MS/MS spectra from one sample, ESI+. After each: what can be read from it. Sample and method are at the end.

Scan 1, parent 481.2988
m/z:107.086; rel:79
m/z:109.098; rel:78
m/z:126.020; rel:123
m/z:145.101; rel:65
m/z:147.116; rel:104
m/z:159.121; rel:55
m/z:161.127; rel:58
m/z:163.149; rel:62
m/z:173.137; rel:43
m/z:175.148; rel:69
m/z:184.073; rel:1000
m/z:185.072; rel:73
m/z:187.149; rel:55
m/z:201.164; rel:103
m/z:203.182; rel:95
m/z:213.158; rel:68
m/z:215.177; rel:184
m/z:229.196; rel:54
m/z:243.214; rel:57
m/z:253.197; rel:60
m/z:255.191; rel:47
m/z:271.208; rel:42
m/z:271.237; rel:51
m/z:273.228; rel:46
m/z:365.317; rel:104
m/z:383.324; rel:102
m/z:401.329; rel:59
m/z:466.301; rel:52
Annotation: Neutral losses: H3PO4 to 383.324. Fragments with one fitting formula: 163.149 C12H19+. No confident formula. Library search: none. RT 5.4 min.

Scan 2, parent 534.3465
m/z:145.102; rel:46; ion:C11H13+
m/z:147.118; rel:46; ion:C11H15+
m/z:159.117; rel:66; ion:C12H15+
m/z:161.132; rel:87; ion:C12H17+
m/z:184.070; rel:66
m/z:189.167; rel:45; ion:C11H25S+
m/z:199.143; rel:61
m/z:201.166; rel:42
m/z:213.166; rel:119
m/z:215.180; rel:58
m/z:227.182; rel:112; ion:C14H27S+
m/z:241.198; rel:67; ion:C15H29S+
m/z:253.193; rel:75; ion:C19H25+
m/z:255.213; rel:97
m/z:355.190; rel:54
m/z:362.157; rel:48
m/z:365.320; rel:297; ion:C24H45S+
m/z:366.321; rel:90
m/z:383.329; rel:759
m/z:384.330; rel:236
m/z:401.338; rel:310
m/z:402.339; rel:80
m/z:459.342; rel:58
m/z:462.264; rel:61
m/z:463.285; rel:1000; ion:C27H43O4S+
m/z:464.285; rel:330
m/z:465.293; rel:121; ion:C23H45O7S+
m/z:481.293; rel:98; ion:C27H45O5S+
Annotation: Best ion formula, uncertain: C27H52NO7S+. RT 5.4 min.

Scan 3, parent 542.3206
m/z:104.107; rel:234; ion:C5H14NO+
m/z:125.000; rel:72; ion:C2H6O4P+
m/z:146.982; rel:44
m/z:184.073; rel:1000; ion:C5H15NO4P+
m/z:185.078; rel:52
m/z:258.113; rel:15
m/z:335.256; rel:16
m/z:459.342; rel:18
m/z:481.233; rel:139
m/z:482.232; rel:40
m/z:524.301; rel:18
m/z:542.327; rel:35; ion:precursor
Annotation: Likely the lipid LPC 20:5 (C28H48NO7P, [M+H]+). RT 5.5 min.

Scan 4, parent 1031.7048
m/z:104.107; rel:273; ion:C5H14NO+
m/z:105.111; rel:14
m/z:184.073; rel:553
m/z:185.078; rel:46
m/z:258.112; rel:19
m/z:339.290; rel:14
m/z:459.246; rel:21
m/z:473.264; rel:30
m/z:485.262; rel:25
m/z:492.342; rel:60
m/z:496.342; rel:27
m/z:504.344; rel:55
m/z:510.197; rel:19
m/z:510.355; rel:969
m/z:511.358; rel:251
m/z:512.361; rel:46
m/z:518.321; rel:64
m/z:519.323; rel:16
m/z:522.354; rel:1000
m/z:523.358; rel:318
m/z:524.359; rel:66
m/z:532.258; rel:17
m/z:532.338; rel:87
m/z:533.339; rel:36
m/z:536.366; rel:18
m/z:544.338; rel:74
m/z:545.341; rel:28
m/z:1031.701; rel:113; ion:precursor
Annotation: Best ion formula, uncertain: C49H106N2NaO14P2+. This ion alone may not settle the call. RT 6.1 min.

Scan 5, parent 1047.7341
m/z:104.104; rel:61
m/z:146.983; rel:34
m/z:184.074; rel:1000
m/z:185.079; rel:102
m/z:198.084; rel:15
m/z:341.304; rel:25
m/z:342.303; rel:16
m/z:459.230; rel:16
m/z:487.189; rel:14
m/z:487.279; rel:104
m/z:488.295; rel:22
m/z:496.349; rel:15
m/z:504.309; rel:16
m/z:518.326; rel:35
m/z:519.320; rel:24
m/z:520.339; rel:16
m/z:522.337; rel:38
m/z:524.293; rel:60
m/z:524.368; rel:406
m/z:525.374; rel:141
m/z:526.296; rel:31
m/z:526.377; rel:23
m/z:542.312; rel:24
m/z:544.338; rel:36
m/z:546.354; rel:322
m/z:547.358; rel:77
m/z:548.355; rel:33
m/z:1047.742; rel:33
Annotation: Best ion formula, uncertain: C52H109N2O14P2+. Class: Glycerophospholipids. RT 6.4 min.

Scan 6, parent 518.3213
m/z:104.108; rel:334; ion:C5H14NO+
m/z:125.000; rel:74; ion:C2H6O4P+
m/z:126.023; rel:27
m/z:146.981; rel:157
m/z:184.030; rel:36
m/z:184.072; rel:1000; ion:C5H15NO4P+
m/z:191.063; rel:26
m/z:205.082; rel:33
m/z:213.165; rel:60; ion:C16H21+
m/z:217.088; rel:33
m/z:227.141; rel:40
m/z:231.088; rel:32
m/z:258.114; rel:27
m/z:313.273; rel:241; ion:C19H37O3+
m/z:314.272; rel:26
m/z:337.266; rel:31
m/z:346.161; rel:109
m/z:362.098; rel:34
m/z:364.172; rel:447
m/z:365.181; rel:99
m/z:380.132; rel:144
m/z:381.145; rel:28
m/z:415.220; rel:43; ion:C21H36O6P+
m/z:459.171; rel:58
m/z:459.247; rel:406; ion:C23H40O7P+
m/z:460.245; rel:143; ion:C22H39NO7P+
m/z:462.251; rel:54
m/z:518.324; rel:85; ion:precursor
Annotation: Tentatively the lipid LPC 18:3 (C26H48NO7P, [M+H]+). RT 6.5 min.

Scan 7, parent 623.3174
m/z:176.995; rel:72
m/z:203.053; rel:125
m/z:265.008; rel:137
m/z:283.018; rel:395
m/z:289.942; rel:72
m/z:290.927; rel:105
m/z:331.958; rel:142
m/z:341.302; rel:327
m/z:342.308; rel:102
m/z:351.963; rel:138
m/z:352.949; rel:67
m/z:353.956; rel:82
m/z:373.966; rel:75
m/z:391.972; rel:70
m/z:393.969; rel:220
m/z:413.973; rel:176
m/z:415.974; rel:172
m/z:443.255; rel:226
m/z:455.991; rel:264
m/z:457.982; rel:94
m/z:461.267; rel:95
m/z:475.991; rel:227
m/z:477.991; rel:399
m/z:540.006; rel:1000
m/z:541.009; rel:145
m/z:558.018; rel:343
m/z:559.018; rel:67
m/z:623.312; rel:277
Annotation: The ion is C27H53NaO12P+. This scan alone may not settle the call. RT 6.8 min.

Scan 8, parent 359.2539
m/z:317.209; rel:268; ion:C18H30NaO3+
m/z:318.206; rel:66
m/z:359.253; rel:1000; ion:precursor
Annotation: Likely formula C21H36O3 ([M+Na]+, ion C21H36NaO3+). This scan alone may not settle the call. RT 7.5 min.

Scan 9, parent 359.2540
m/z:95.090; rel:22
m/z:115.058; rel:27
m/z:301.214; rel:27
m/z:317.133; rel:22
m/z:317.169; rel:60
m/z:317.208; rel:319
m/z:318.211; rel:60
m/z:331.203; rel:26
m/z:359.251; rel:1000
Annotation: Neutral losses: C3H6 to 317.208. Candidate ion formulas, none certain: C23H35O3+ (40% of fragment height). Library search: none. RT 7.5 min.

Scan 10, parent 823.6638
m/z:104.110; rel:51
m/z:146.983; rel:264
m/z:184.044; rel:97
m/z:184.076; rel:1000; ion:C12H10NO+
m/z:200.943; rel:59
m/z:204.076; rel:52
m/z:326.218; rel:50
m/z:327.216; rel:98
m/z:336.929; rel:51
m/z:378.364; rel:60
m/z:406.168; rel:54
m/z:487.275; rel:53
m/z:518.325; rel:59
m/z:618.621; rel:53
m/z:640.601; rel:639
m/z:640.722; rel:49
m/z:641.508; rel:63; ion:C36H70N2O5P+
m/z:641.612; rel:252
m/z:764.512; rel:64
m/z:764.588; rel:411; ion:C43H84NNaO6P+
m/z:765.512; rel:73
m/z:765.555; rel:130
m/z:765.600; rel:229
m/z:766.586; rel:95
m/z:823.655; rel:259
Annotation: Best ion formula, uncertain: C46H93N2NaO6P+. RT 7.8 min.

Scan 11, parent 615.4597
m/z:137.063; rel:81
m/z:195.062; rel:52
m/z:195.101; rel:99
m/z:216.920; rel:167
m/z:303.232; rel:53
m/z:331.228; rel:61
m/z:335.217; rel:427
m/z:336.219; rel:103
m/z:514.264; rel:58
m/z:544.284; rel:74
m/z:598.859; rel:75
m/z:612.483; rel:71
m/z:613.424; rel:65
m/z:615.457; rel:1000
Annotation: Best ion formula, uncertain: C36H64NaO6+. This scan alone may not settle the call. RT 8.2 min.

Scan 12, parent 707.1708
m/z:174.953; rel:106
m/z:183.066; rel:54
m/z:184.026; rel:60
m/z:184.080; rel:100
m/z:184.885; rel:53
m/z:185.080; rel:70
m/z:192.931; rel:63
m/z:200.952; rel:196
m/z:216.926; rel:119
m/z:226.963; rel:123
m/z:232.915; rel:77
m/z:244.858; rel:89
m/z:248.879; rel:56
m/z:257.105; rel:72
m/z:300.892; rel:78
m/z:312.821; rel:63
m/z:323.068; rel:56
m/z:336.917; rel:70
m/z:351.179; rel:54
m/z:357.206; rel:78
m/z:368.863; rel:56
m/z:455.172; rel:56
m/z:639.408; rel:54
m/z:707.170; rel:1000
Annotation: Likely siloxane background ion. This scan alone may not settle the call. RT 8.6 min.

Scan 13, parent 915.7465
m/z:158.962; rel:84
m/z:200.953; rel:239
m/z:216.930; rel:163
m/z:226.950; rel:193
m/z:243.946; rel:56
m/z:303.984; rel:47
m/z:308.941; rel:69
m/z:334.831; rel:98
m/z:357.196; rel:48
m/z:368.901; rel:50
m/z:378.900; rel:66
m/z:437.195; rel:49
m/z:469.361; rel:1000; ion:C29H50NaO3+
m/z:470.369; rel:313
m/z:471.348; rel:46
m/z:496.744; rel:49
m/z:578.841; rel:50
m/z:912.622; rel:107
m/z:913.605; rel:91
m/z:913.660; rel:66
Annotation: Best ion formula, uncertain: C58H100NaO6+. This scan alone may not settle the call. RT 8.9 min.
Ranked candidates for C29H50O3 [2M+Na]+: Tocopherylquinone, CC1=C(C)C(=O)C(CCC(C)(O)CCCC(C)CCCC(C)CCCC(C)C)=C(C)C1=O (0.30); none of these (0.70)

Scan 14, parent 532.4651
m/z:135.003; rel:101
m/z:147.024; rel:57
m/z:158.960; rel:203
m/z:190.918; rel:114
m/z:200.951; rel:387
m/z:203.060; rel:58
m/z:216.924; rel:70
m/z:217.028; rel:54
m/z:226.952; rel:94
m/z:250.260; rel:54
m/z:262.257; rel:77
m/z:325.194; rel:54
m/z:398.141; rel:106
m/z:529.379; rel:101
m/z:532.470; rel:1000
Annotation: Best ion formula, uncertain: C34H62NO3+. This scan alone may not settle the call. Much of the strong signal is not assigned to this ion. RT 8.9 min.

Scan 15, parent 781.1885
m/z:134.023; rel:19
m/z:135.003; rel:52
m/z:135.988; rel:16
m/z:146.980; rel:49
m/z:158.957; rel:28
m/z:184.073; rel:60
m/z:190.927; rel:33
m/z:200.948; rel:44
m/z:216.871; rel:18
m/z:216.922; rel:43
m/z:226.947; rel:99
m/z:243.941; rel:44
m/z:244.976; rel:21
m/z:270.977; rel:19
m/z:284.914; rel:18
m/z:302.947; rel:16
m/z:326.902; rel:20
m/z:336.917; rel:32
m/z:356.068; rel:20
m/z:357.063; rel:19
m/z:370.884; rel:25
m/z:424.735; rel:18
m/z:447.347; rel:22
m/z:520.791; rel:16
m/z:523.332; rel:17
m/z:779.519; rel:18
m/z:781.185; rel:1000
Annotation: Likely siloxane background ion. This scan alone may not settle the call. RT 9.0 min.

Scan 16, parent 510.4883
m/z:189.018; rel:56
m/z:192.915; rel:58
m/z:221.923; rel:80
m/z:224.236; rel:91; ion:C15H30N+
m/z:236.193; rel:112
m/z:236.238; rel:1000; ion:C16H30N+
m/z:237.243; rel:250
m/z:239.244; rel:64
m/z:242.849; rel:49
m/z:256.270; rel:78
m/z:257.263; rel:104
m/z:264.267; rel:296; ion:C18H34N+
m/z:265.267; rel:166
m/z:282.279; rel:83; ion:C18H36NO+
Annotation: Tentatively the lipid Cer 32:1;O2 (C32H63NO3, [M+H]+). RT 9.0 min.

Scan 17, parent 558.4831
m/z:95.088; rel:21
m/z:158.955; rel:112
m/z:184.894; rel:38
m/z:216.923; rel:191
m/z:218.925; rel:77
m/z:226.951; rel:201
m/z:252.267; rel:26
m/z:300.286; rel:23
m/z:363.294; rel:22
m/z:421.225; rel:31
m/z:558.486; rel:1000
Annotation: Best ion formula, uncertain: C36H64NO3+. This scan alone may not settle the call. RT 9.0 min.

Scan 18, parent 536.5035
m/z:112.086; rel:22
m/z:133.102; rel:22
m/z:135.004; rel:39
m/z:140.151; rel:15
m/z:147.993; rel:13
m/z:178.059; rel:17
m/z:184.891; rel:14
m/z:204.950; rel:15
m/z:208.894; rel:18
m/z:250.052; rel:19
m/z:250.252; rel:116; ion:C17H32N+
m/z:251.261; rel:47
m/z:252.262; rel:22
m/z:253.264; rel:13
m/z:256.257; rel:23
m/z:262.085; rel:15
m/z:262.183; rel:26
m/z:262.252; rel:1000; ion:C18H32N+
m/z:263.256; rel:243
m/z:264.219; rel:18
m/z:264.267; rel:182; ion:C18H34N+
m/z:265.273; rel:41
m/z:280.261; rel:116; ion:C18H34NO+
m/z:281.266; rel:24
m/z:282.280; rel:33
m/z:283.292; rel:17
m/z:296.878; rel:17
m/z:398.166; rel:29
Annotation: Tentatively the lipid Cer 34:2;O2 (C34H65NO3, [M+H]+). RT 9.0 min.

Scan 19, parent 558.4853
m/z:158.928; rel:36
m/z:158.964; rel:114
m/z:200.934; rel:26
m/z:216.922; rel:148
m/z:218.919; rel:100
m/z:226.954; rel:142
m/z:252.272; rel:151
m/z:253.025; rel:27
m/z:253.261; rel:50
m/z:262.260; rel:45
m/z:264.266; rel:1000; ion:C18H34N+
m/z:265.269; rel:111
m/z:266.277; rel:27
m/z:282.222; rel:31
m/z:282.282; rel:212; ion:C18H36NO+
m/z:283.300; rel:28
m/z:300.283; rel:29
m/z:321.124; rel:41
m/z:555.472; rel:26
m/z:556.441; rel:37
Annotation: Likely the lipid Cer 36:5;O2 (C36H63NO3, [M+H]+). This scan alone may not settle the call. RT 9.1 min.

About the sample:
Source given for the study: animalia
Instrument: maXis
Preparation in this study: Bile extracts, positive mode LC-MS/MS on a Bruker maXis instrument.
Method: positive mode LC-MS/MS, maXis
Material: bile
Dataset: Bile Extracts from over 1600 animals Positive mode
Tags: Bile Acids, Animals, Bile Salts
